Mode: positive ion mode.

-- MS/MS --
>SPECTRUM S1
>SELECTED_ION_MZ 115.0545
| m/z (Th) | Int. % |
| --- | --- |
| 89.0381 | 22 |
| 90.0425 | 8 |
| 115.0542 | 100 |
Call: Ion formula C9H7+; adduct and structure open. Another ion of the same compound would help confirm this. RT = 4.7 min

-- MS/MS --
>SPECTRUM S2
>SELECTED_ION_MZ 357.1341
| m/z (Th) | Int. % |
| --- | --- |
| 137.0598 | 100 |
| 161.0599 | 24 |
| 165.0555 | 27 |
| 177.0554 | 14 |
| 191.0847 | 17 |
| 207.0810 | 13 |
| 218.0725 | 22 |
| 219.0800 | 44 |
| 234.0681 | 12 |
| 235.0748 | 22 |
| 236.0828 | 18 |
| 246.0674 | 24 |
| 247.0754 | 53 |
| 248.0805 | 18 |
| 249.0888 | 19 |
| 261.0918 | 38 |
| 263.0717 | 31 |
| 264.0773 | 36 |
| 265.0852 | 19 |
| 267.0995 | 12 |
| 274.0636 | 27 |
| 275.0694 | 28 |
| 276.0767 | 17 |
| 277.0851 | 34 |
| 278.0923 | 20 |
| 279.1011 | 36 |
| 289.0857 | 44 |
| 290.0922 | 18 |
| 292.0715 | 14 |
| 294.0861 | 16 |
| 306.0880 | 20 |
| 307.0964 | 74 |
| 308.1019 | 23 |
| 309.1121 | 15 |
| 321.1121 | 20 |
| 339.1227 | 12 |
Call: Ion C20H21O6+, likely [M+H]+ of C20H20O6; structure open. RT = 4.7 min.
Candidates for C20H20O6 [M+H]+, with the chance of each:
Balanophonin, COc1cc(C2Oc3c(OC)cc(C=CC=O)cc3C2CO)ccc1O: 0.43
COc1cc2c(cc1O)-c1c(OC)cc(C=CC=O)cc1C(CO)C2O: 0.04
other: 0.53

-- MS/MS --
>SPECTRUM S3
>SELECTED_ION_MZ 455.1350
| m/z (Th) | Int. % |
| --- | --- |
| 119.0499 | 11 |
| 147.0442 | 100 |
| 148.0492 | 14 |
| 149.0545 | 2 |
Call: Assigned ions: 147.0442 C9H7O2+, 119.0499 C8H7O+. Best ion formula, uncertain: C24H23O9+. RT = 4.8 min.
Candidates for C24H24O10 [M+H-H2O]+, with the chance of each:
O=C(C=Cc1ccc(O)cc1)OCC1OC(OC(=O)C=Cc2ccc(O)cc2)C(O)C(O)C1O: 0.10
other: 0.90

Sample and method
Source given for the study: food metagenome
Instrument: maXis
Method: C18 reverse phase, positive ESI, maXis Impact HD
Material: food
Extract: ethanol-water
Study: GFOP - Food - Plate1-26;28
Keywords: Food, Global FoodOmics, GFOP, Beverage
